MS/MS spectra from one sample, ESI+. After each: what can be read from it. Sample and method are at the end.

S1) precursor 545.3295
171.1489 / 100 C9H19N2O+,
199.1422 / 68,
159.0784 / 55,
258.1478 / 53 C16H20NO2+,
339.2060 / 38,
189.1217 / 27,
230.1478 / 26 C10H20N3O3+,
240.1398 / 23 C16H18NO+,
357.2053 / 22,
282.1866 / 16 C19H24NO+,
201.1226 / 14 C9H17N2O3+,
157.0971 / 13 C7H13N2O2+,
456.2428 / 10 C20H34N5O7+ (C4H11NO lost),
129.1035 / 10 C6H13N2O+,
268.1199 / 10,
131.0847 / 9 C10H11+,
189.0832 / 9,
313.1859 / 8,
410.2863 / 8,
329.2238 / 8,
229.0960 / 8 C13H13N2O2+,
259.0928 / 8,
283.1829 / 8,
311.2047 / 8,
312.1937 / 8 C15H26N3O4+,
323.0556 / 8,
159.0224 / 8,
169.0635 / 8
Call: Best ion formula, uncertain: C24H45N6O8+. This scan alone may not settle the call. Estimated probability 0.64. Eluted at 2.5 min.

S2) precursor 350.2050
120.0818 / 100 C8H10N+,
203.1400 / 15 C9H19N2O3+,
103.0571 / 10,
208.0577 / 10,
233.1641 / 10 C14H21N2O+,
121.0869 / 9,
284.0916 / 8,
136.0729 / 6,
120.0494 / 5,
348.1312 / 5,
121.0687 / 5,
161.0860 / 5,
346.1080 / 4,
168.9934 / 4,
228.0891 / 4,
261.0568 / 4,
256.1083 / 4,
141.0997 / 4,
197.0853 / 4,
288.9587 / 4,
140.0693 / 4,
260.1068 / 4,
226.0967 / 3,
138.0534 / 3,
243.0777 / 3,
288.1036 / 3,
176.0708 / 3,
189.0994 / 3
Call: C18H28N3O4+; most likely C18H27N3O4 as [M+H]+. No structure assigned. Likely class: Carboxylic acids and derivatives. Estimated probability 0.88. Eluted at 2.8 min.
Candidates for C18H27N3O4 [M+H]+, with the chance of each: Phe-Ala-Ile, CCC(C)C(NC(=O)C(C)NC(=O)C(N)Cc1ccccc1)C(=O)O, p=23%; Phe-Leu-Ala, CC(C)CC(NC(=O)C(N)Cc1ccccc1)C(=O)NC(C)C(=O)O, p=5%; Phe-Ile-Ala, CCC(C)C(NC(=O)C(N)Cc1ccccc1)C(=O)NC(C)C(=O)O, p=5%; none of these, p=67%

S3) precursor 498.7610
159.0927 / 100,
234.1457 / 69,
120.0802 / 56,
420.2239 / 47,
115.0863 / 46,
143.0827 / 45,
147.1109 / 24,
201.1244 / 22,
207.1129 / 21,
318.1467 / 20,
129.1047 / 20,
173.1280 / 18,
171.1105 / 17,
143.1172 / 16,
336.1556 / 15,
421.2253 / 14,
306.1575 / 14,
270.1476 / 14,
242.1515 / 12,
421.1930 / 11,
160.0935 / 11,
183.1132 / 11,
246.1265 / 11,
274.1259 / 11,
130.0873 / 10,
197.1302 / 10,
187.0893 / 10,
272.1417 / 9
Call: Low-mass fragments fit 147.1109 C6H15N2O2+, 115.0863 C5H11N2O+. No formula scored well. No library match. Eluted at 3.7 min.

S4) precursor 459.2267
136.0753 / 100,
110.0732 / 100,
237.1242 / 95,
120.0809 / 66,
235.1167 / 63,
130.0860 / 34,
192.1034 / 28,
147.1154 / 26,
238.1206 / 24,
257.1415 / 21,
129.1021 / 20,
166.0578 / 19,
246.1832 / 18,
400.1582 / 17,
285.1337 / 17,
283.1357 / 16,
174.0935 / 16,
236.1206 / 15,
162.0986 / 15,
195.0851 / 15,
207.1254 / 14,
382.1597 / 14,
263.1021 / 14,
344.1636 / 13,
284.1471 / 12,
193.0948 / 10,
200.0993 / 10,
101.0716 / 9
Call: Precursor loses C3H9N to 400.1582. Low-mass fragments fit 101.0716 C4H9N2O+. No formula scored well. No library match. Eluted at 3.8 min.

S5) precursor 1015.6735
184.0739 / 100,
518.3209 / 76,
520.3385 / 51,
496.3398 / 41,
459.2490 / 29,
519.3264 / 19,
521.3364 / 14,
497.3406 / 12,
104.1071 / 12 C5H14NO+,
146.9837 / 10 C4H4O4P+,
185.0789 / 8,
542.3199 / 7,
460.2460 / 7,
1015.6710 / 6 C50H101N2O14P2+ precursor,
313.2737 / 3,
1013.6613 / 3,
498.3460 / 3,
483.2504 / 3,
502.3248 / 3,
543.3176 / 3,
522.3387 / 3,
510.3477 / 2,
461.2549 / 1,
198.0873 / 1,
478.3339 / 1,
258.1082 / 1,
494.3294 / 1,
518.1354 / 1
Call: A weak lead: LPC 17:1, C25H50NO7P, [2M+H]+. Another ion of the same compound would help confirm this. Estimated probability 0.54. Eluted at 5.8 min.

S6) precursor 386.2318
250.1060 / 100 C13H16NO4+,
232.0959 / 70 C13H14NO3+,
251.1097 / 15,
343.1909 / 11 C21H27O4+ (C2H5N lost),
233.0958 / 9,
190.0401 / 7,
146.9860 / 6,
214.0886 / 5 C13H12NO2+,
217.0729 / 5,
384.2812 / 5,
194.0403 / 5,
188.0775 / 4,
134.9990 / 4,
318.2353 / 4,
239.0377 / 4,
249.0884 / 4,
350.1213 / 4,
157.1092 / 4,
191.0599 / 4,
233.9874 / 4,
232.0195 / 4,
153.9833 / 4,
189.0134 / 4,
204.1817 / 4
Call: Best ion formula, uncertain: C23H32NO4+. Estimated probability 0.63. Eluted at 7.2 min.

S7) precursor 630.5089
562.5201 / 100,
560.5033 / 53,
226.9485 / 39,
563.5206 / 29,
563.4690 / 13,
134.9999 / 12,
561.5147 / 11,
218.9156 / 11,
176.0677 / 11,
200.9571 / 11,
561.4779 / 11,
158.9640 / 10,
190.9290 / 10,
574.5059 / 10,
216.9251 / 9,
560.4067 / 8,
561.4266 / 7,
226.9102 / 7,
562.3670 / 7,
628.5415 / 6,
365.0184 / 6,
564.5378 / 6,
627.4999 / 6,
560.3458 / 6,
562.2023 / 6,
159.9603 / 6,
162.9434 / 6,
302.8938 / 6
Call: Reads as inorganic or metal-containing ion. This scan alone may not settle the call. Estimated probability 0.72. Eluted at 9.6 min.

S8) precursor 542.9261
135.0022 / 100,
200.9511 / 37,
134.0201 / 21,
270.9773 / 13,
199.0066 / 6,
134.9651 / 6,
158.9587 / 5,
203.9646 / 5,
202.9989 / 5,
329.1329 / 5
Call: Reads as inorganic or metal-containing ion. This scan alone may not settle the call. Estimated probability 0.72. Eluted at 12.0 min.

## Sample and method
Source given for the study: animalia
MS platform: maXis
Preparation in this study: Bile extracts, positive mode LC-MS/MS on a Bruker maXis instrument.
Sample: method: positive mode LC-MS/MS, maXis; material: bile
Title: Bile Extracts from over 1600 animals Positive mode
